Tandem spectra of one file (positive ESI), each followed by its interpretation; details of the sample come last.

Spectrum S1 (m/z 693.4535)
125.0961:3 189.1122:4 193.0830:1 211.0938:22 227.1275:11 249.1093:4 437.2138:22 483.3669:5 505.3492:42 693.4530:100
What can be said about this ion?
By mass alone: 125.0961 C8H13O+. Retention time: 7.5 min.

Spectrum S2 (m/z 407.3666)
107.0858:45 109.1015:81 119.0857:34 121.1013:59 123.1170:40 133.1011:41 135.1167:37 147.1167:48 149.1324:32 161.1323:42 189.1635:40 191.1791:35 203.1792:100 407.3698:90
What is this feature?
By mass alone: 161.1323 C12H17+, 149.1324 C11H17+, 147.1167 C11H15+, 135.1167 C10H15+, 133.1011 C10H13+, 123.1170 C9H15+, 121.1013 C9H13+, 119.0857 C9H11+, 109.1015 C8H13+, 107.0858 C8H11+. Retention time: 7.7 min.

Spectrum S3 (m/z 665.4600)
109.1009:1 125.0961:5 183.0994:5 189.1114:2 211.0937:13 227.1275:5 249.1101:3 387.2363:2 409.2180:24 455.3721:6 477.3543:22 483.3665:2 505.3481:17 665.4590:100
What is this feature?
By mass alone: 125.0961 C8H13O+, 109.1009 C8H13+. Retention time: 7.6 min.

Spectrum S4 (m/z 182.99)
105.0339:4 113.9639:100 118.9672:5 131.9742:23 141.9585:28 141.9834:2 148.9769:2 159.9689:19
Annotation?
Reads as inorganic or metal-containing ion. (p = 0.80). Retention time: 7.4 min.

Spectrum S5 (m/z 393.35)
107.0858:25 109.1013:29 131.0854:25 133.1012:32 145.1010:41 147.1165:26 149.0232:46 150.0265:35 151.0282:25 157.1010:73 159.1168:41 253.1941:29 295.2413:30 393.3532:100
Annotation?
By mass alone: 159.1168 C12H15+, 157.1010 C12H13+, 147.1165 C11H15+, 145.1010 C11H13+, 133.1012 C10H13+, 131.0854 C10H11+, 109.1013 C8H13+, 107.0858 C8H11+. Retention time: 7.5 min.

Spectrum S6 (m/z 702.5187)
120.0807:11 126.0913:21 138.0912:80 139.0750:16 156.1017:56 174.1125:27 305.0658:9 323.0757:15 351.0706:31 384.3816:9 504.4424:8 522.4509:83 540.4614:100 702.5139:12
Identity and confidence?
By mass alone: 174.1125 C8H16NO3+, 156.1017 C8H14NO2+, 138.0912 C8H12NO+, 126.0913 C7H12NO+, 120.0807 C8H10N+. Retention time: 7.3 min.

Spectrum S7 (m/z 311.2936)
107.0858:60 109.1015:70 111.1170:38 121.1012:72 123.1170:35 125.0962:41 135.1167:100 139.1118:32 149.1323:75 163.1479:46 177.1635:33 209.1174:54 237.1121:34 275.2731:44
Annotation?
By mass alone: 139.1118 C9H15O+, 125.0962 C8H13O+, 123.1170 C9H15+, 111.1170 C8H15+, 109.1015 C8H13+, 107.0858 C8H11+. Retention time: 7.5 min.

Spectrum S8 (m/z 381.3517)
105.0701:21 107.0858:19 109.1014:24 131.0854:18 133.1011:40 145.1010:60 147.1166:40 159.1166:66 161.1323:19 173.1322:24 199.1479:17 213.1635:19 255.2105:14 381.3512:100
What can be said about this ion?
By mass alone: 173.1322 C13H17+, 161.1323 C12H17+, 159.1166 C12H15+, 147.1166 C11H15+, 145.1010 C11H13+, 133.1011 C10H13+, 131.0854 C10H11+, 109.1014 C8H13+, 107.0858 C8H11+, 105.0701 C8H9+. Retention time: 7.4 min.

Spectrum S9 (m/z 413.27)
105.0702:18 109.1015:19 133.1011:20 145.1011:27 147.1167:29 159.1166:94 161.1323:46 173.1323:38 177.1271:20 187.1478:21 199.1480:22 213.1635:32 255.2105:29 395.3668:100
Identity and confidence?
By mass alone: 173.1323 C13H17+, 161.1323 C12H17+, 159.1166 C12H15+, 147.1167 C11H15+, 145.1011 C11H13+, 133.1011 C10H13+, 109.1015 C8H13+, 105.0702 C8H9+. Retention time: 7.6 min.

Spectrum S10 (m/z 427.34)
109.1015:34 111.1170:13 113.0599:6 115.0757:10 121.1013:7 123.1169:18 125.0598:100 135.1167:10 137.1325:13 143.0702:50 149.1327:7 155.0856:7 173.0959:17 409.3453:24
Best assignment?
By mass alone: 155.0856 C12H11+, 149.1327 C11H17+, 143.0702 C7H11O3+, 137.1325 C10H17+, 135.1167 C10H15+, 125.0598 C7H9O2+, 123.1169 C9H15+, 121.1013 C9H13+, 115.0757 C6H11O2+, 113.0599 C6H9O2+, 111.1170 C8H15+, 109.1015 C8H13+. Retention time: 7.5 min.

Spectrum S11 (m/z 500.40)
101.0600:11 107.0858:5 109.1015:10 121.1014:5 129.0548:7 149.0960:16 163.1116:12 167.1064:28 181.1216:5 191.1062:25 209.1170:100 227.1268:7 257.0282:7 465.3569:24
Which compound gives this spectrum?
By mass alone: 163.1116 C11H15O+, 149.0960 C10H13O+, 129.0548 C6H9O3+, 109.1015 C8H13+, 101.0600 C5H9O2+. Retention time: 7.4 min.

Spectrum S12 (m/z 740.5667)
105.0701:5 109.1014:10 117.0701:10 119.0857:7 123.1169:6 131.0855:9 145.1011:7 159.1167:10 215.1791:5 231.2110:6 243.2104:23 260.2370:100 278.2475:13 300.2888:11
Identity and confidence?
By mass alone: 159.1167 C12H15+, 145.1011 C11H13+, 131.0855 C10H11+, 123.1169 C9H15+, 119.0857 C9H11+, 117.0701 C9H9+, 109.1014 C8H13+, 105.0701 C8H9+. Retention time: 7.4 min.

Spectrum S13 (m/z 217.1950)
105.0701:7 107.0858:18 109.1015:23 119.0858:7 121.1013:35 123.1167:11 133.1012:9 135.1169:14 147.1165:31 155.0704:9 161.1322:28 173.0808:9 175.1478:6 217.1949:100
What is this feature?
The ion at 109.1015 would be the monomer if this is a proton-bound dimer. By mass alone: 161.1322 C12H17+, 147.1165 C11H15+, 135.1169 C10H15+, 133.1012 C10H13+, 123.1167 C9H15+, 121.1013 C9H13+, 119.0858 C9H11+, 109.1015 C8H13+, 107.0858 C8H11+, 105.0701 C8H9+. Retention time: 7.4 min.

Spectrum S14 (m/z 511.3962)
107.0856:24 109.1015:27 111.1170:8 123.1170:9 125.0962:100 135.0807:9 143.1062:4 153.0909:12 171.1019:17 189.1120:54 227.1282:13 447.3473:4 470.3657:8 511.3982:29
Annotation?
By mass alone: 171.1019 C9H15O3+, 135.0807 C9H11O+, 125.0962 C8H13O+, 123.1170 C9H15+, 111.1170 C8H15+, 109.1015 C8H13+, 107.0856 C8H11+. Retention time: 7.6 min.

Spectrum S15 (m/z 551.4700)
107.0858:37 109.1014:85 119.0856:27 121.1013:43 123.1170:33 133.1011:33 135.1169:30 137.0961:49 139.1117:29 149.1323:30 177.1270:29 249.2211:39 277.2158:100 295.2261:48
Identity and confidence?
By mass alone: 149.1323 C11H17+, 139.1117 C9H15O+, 137.0961 C9H13O+, 135.1169 C10H15+, 133.1011 C10H13+, 123.1170 C9H15+, 121.1013 C9H13+, 119.0856 C9H11+, 109.1014 C8H13+, 107.0858 C8H11+. Retention time: 7.7 min.

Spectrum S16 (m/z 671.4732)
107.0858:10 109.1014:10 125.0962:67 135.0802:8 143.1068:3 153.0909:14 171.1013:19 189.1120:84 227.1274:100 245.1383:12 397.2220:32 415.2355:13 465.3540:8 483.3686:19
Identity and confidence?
By mass alone: 135.0802 C9H11O+, 125.0962 C8H13O+, 109.1014 C8H13+, 107.0858 C8H11+. Retention time: 7.6 min.

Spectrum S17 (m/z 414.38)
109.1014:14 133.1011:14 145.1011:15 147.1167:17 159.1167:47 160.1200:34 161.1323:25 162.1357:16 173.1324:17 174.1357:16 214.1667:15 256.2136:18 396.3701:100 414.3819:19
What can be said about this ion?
The ion is C29H49O+. The selected precursor is its M+1 isotope peak. Retention time: 7.6 min.

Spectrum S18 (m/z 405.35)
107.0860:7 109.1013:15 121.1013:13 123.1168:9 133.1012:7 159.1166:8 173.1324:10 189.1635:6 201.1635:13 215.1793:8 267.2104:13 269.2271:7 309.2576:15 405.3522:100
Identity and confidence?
By mass alone: 173.1324 C13H17+, 159.1166 C12H15+, 133.1012 C10H13+, 123.1168 C9H15+, 121.1013 C9H13+, 109.1013 C8H13+, 107.0860 C8H11+. Retention time: 7.6 min.

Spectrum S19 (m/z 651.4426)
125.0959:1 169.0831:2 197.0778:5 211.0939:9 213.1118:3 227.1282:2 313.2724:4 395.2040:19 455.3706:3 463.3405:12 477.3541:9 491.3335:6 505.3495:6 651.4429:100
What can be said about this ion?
By mass alone: 125.0959 C8H13O+. Retention time: 7.5 min.

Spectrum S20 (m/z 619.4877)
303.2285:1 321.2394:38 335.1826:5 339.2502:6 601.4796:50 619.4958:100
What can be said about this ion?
No confident match or formula. Retention time: 7.7 min.

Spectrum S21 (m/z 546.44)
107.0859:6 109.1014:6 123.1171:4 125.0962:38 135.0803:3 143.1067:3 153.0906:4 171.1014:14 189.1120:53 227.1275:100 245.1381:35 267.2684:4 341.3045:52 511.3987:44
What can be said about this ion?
By mass alone: 171.1014 C9H15O3+, 125.0962 C8H13O+, 109.1014 C8H13+, 107.0859 C8H11+. Retention time: 7.6 min.

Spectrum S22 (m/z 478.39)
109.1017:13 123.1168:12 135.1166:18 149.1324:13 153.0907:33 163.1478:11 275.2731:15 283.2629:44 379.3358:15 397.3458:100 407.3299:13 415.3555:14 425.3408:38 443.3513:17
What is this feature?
By mass alone: 163.1478 C12H19+, 149.1324 C11H17+, 135.1166 C10H15+, 123.1168 C9H15+, 109.1017 C8H13+. Retention time: 7.3 min.

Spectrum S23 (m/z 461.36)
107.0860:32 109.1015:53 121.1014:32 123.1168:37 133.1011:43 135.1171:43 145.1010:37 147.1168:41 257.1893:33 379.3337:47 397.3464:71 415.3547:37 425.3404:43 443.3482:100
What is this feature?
By mass alone: 147.1168 C11H15+, 145.1010 C11H13+, 135.1171 C10H15+, 133.1011 C10H13+, 123.1168 C9H15+, 121.1014 C9H13+, 109.1015 C8H13+, 107.0860 C8H11+. Retention time: 7.4 min.

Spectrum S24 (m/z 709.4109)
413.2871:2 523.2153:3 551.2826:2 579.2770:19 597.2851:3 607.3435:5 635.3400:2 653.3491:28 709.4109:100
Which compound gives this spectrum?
Unassigned. Retention time: 7.7 min.

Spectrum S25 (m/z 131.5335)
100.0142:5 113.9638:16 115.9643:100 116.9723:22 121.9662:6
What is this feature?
Reads as inorganic or metal-containing ion. (p = 0.80). Retention time: 7.5 min.

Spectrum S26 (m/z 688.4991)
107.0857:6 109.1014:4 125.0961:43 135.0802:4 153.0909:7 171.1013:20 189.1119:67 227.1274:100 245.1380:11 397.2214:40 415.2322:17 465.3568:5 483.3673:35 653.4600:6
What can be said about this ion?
By mass alone: 125.0961 C8H13O+, 107.0857 C8H11+. Retention time: 7.5 min.

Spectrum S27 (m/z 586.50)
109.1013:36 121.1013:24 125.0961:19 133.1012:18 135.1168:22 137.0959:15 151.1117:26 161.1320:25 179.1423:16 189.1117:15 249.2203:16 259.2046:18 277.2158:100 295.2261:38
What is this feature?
By mass alone: 161.1320 C12H17+, 151.1117 C10H15O+, 137.0959 C9H13O+, 135.1168 C10H15+, 133.1012 C10H13+, 125.0961 C8H13O+, 121.1013 C9H13+, 109.1013 C8H13+. Retention time: 7.7 min.

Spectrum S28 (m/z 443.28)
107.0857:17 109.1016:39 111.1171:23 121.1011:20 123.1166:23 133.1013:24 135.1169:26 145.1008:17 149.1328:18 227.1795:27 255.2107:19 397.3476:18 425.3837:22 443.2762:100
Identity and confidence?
By mass alone: 149.1328 C11H17+, 145.1008 C11H13+, 135.1169 C10H15+, 133.1013 C10H13+, 123.1166 C9H15+, 121.1011 C9H13+, 111.1171 C8H15+, 109.1016 C8H13+, 107.0857 C8H11+. Retention time: 7.6 min.

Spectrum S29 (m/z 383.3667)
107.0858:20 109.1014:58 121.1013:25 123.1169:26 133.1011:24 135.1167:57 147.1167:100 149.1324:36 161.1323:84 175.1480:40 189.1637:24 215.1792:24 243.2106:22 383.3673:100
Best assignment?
By mass alone: 161.1323 C12H17+, 149.1324 C11H17+, 147.1167 C11H15+, 135.1167 C10H15+, 133.1011 C10H13+, 123.1169 C9H15+, 121.1013 C9H13+, 109.1014 C8H13+, 107.0858 C8H11+. Retention time: 7.3 min.

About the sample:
Organisms in the study include: Homo sapiens, Felis catus
Mass spectrometer: qExactive
Study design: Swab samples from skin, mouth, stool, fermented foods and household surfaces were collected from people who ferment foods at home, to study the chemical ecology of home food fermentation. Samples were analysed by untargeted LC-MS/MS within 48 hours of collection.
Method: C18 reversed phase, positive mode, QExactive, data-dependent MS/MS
Extract: 70% methanol swab extract
Project: Fermentation Festival Samples GNPS
MassIVE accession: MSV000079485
